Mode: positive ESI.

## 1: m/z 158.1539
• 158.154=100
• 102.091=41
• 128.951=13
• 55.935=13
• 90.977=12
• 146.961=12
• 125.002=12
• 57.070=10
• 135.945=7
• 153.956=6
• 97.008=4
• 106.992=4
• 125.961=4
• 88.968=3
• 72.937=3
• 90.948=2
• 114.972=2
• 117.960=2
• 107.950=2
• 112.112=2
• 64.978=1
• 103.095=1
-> C9H20NO+; most likely C9H19NO as [M+H]+. No structure assigned. Observed at 334 s.

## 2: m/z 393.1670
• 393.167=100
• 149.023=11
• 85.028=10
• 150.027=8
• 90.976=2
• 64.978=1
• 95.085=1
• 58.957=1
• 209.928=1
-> Ion formula probably C22H26NaO5+. Another ion of the same compound would help confirm this. Observed at 345 s.
Peaks: m/z 85.028 C4H5O2+ | m/z 95.085 C7H11+ | m/z 149.023 C8H5O3+ | m/z 393.167 precursor

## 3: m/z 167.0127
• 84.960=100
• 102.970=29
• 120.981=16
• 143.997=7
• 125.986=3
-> Likely inorganic or metal-containing ion. Observed at 347 s.

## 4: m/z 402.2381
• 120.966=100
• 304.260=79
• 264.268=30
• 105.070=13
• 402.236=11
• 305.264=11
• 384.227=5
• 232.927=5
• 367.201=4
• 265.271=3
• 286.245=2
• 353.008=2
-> Ion formula C18H38NNaO5P+; adduct and structure open. Observed at 337 s.

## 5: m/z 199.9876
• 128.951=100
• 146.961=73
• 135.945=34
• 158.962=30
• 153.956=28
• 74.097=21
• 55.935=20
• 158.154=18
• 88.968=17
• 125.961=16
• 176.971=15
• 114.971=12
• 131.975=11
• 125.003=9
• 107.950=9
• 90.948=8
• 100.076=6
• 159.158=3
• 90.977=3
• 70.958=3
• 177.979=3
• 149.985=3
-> Likely inorganic or metal-containing ion. Observed at 342 s.

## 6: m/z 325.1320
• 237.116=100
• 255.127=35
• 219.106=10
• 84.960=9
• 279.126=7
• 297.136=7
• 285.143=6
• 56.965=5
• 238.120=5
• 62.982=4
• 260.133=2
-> Reads as calcium adduct ion (CaC15H25O5+). Observed at 339 s.

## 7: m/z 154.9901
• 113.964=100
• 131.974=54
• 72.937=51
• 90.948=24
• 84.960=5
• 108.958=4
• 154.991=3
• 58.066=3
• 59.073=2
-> Likely inorganic or metal-containing ion. Observed at 348 s.

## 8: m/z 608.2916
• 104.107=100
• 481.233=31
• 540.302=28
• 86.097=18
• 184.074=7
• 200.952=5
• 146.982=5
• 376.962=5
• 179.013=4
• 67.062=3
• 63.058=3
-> Low-mass fragments fit 104.107 C5H14NO+, 86.097 C5H12N+. Often a marker: 104.107 (choline); isomers are possible. No confident formula. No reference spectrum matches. Observed at 349 s.

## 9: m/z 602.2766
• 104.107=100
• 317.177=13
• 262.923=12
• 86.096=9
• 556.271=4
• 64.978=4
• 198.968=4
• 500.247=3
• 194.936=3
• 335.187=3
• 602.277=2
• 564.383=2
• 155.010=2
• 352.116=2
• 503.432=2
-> Low-mass fragments fit 104.107 C5H14NO+, 86.096 C5H12N+. Often a marker: 104.107 (choline); isomers are possible. No confident formula. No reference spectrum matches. Observed at 349 s.

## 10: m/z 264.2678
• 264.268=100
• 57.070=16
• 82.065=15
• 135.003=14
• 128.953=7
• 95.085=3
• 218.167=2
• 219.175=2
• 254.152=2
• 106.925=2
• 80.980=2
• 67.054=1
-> Ion formula C18H34N+; adduct and structure open. This scan alone may not settle the call. Observed at 337 s.
Peaks: m/z 57.070 C4H9+ | m/z 67.054 C5H7+ (C13H27N lost) | m/z 82.065 C5H8N+ (C13H26 lost) | m/z 95.085 C7H11+ (C11H23N lost) | m/z 264.268 precursor

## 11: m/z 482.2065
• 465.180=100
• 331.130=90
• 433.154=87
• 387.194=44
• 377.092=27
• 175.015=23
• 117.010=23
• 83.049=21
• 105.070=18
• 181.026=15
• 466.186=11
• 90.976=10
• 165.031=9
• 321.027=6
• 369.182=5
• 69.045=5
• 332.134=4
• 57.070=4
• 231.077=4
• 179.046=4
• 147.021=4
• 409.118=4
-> Ion formula probably C20H38NO8P2+. Observed at 335 s.
Peaks: m/z 57.070 C4H9+ | m/z 83.049 C5H7O+ | m/z 105.070 C8H9+ | m/z 165.031 C5H10O4P+ | m/z 175.015 C6H8O4P+ | m/z 181.026 C5H10O5P+ | m/z 369.182 C19H30O5P+ (CH8NO3P lost) | m/z 433.154 C19H31O7P2+ (CH7NO lost) | m/z 465.180 C20H35O8P2+ (NH3 lost)

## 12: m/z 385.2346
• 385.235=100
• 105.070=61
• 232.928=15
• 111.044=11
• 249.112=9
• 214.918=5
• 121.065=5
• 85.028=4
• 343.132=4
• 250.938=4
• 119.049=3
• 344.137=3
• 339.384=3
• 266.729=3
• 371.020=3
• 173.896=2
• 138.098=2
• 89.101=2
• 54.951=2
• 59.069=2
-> Ion formula probably C22H34NaO4+. This scan alone may not settle the call. Observed at 346 s.
Peaks: m/z 85.028 C4H5O2+ | m/z 105.070 C8H9+ | m/z 111.044 C6H7O2+ | m/z 119.049 C8H7O+ | m/z 121.065 C8H9O+ | m/z 249.112 C14H17O4+ (C8H17Na lost) | m/z 385.235 precursor

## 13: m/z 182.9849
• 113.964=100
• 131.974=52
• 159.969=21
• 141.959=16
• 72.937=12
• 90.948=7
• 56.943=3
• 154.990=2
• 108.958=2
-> Likely inorganic or metal-containing ion. Observed at 332 s.

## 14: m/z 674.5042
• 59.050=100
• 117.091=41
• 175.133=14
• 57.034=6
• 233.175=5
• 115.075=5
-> Likely PPG (11), CC(O)COC(C)COC(C)COC(C)COC(C)COC(C)COC(C)COC(C)COC(C)COC(C)COC(C)CO (C33H68O12, [M+NH4]+). Class: Organooxygen compounds. Observed at 337 s.
Structure candidates for C33H68O12 [M+NH4]+, most likely first: PPG (11), CC(O)COC(C)COC(C)COC(C)COC(C)COC(C)COC(C)COC(C)COC(C)COC(C)COC(C)CO, p=0.83 | none of these, p=0.17
Peaks: m/z 57.034 C3H5O+ | m/z 59.050 C3H7O+ | m/z 115.075 C6H11O2+ | m/z 117.091 C6H13O2+ | m/z 175.133 C9H19O3+ | m/z 233.175 C12H25O4+

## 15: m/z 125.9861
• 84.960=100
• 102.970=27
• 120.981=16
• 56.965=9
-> Reads as calcium adduct ion (CaC3H4NO2+). Observed at 349 s.

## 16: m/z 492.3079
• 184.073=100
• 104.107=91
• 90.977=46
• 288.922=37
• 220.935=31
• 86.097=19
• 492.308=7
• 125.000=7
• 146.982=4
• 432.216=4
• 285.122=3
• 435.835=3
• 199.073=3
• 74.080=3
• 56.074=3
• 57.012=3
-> C24H47NO7P+; most likely C24H46NO7P as [M+H]+. No structure assigned. This scan alone may not settle the call. Observed at 333 s.
Peaks: m/z 86.097 C5H12N+ | m/z 104.107 C5H14NO+ | m/z 125.000 C2H6O4P+ | m/z 184.073 C5H15NO4P+ | m/z 492.308 precursor

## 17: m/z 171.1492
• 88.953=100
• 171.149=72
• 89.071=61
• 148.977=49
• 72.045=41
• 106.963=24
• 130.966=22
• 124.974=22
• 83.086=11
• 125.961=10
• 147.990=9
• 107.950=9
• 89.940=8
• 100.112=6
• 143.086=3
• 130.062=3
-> C9H19N2O+; most likely C9H18N2O as [M+H]+. No structure assigned. Some main peaks are unassigned, so the spectrum may be mixed. Observed at 332 s.

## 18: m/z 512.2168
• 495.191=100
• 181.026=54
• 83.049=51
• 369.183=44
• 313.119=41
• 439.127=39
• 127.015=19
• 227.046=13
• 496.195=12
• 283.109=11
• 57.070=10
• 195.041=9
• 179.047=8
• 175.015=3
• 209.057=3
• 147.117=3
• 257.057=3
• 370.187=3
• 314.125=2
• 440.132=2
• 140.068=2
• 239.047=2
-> Neutral losses: NH3 to 495.191. Formula candidates: C21H40NO9P2+ 0.77; C26H34F3NO4P+ 0.13. If C21H40NO9P2+: fragments: 495.191 C21H37O9P2+, 439.127 C17H29O9P2+, 369.183 C19H30O5P+, 313.119 C15H22O5P+, 283.109 C14H20O4P+, 227.046 C10H12O4P+, 195.041 C6H12O5P+, 181.026 C5H10O5P+, 179.047 C6H12O4P+, 127.015 C2H8O4P+, 83.049 C5H7O+, 57.070 C4H9+. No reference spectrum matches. Observed at 344 s.

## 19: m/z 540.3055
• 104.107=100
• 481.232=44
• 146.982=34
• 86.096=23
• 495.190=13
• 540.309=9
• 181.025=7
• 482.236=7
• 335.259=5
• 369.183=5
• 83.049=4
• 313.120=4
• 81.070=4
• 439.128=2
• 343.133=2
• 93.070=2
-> C26H48NNaO7P+; most likely C26H48NO7P as [M+Na]+. No structure assigned. Observed at 344 s.
Peaks: m/z 83.049 C5H7O+ | m/z 86.096 C5H12N+ | m/z 104.107 C5H14NO+ | m/z 146.982 C2H5NaO4P+ | m/z 335.259 C21H35O3+ | m/z 369.183 C19H30O5P+ (C7H18NNaO2 lost) | m/z 481.232 C23H39NaO7P+ (C3H9N lost) | m/z 540.309 precursor

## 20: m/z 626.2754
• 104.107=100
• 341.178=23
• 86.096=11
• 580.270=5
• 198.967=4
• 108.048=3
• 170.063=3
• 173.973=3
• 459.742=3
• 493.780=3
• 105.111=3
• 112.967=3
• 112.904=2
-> Low-mass fragments fit 104.107 C5H14NO+, 86.096 C5H12N+. Often a marker: 104.107 (choline); isomers are possible. No confident formula. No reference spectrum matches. Observed at 348 s.

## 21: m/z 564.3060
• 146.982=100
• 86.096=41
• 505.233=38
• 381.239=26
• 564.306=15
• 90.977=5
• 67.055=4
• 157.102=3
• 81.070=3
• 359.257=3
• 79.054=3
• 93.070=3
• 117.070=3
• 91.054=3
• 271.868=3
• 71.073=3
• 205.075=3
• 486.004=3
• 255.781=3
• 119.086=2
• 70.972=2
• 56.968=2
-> Probably LPC 20:5, C28H48NO7P, as [M+Na]+. Observed at 342 s.
Peaks: m/z 86.096 C5H12N+ | m/z 146.982 C2H5NaO4P+ | m/z 505.233 C25H39NaO7P+ (C3H9N lost) | m/z 564.306 precursor

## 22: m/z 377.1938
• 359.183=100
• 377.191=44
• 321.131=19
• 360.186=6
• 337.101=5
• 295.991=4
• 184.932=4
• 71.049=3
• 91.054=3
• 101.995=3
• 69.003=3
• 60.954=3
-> Ion formula probably C19H30NaO6+. Observed at 346 s.
Structure candidates for C19H30O6 [M+Na]+, most likely first: 3,4-dibutoxy-2-butyl-5,6-dihydroxybenzoic acid, CCCCOc1c(O)c(O)c(C(=O)O)c(CCCC)c1OCCCC, p=0.14 | none of these, p=0.86
Peaks: m/z 321.131 C15H22NaO6+ (C4H8 lost) | m/z 359.183 C19H28NaO5+ (H2O lost) | m/z 377.191 precursor
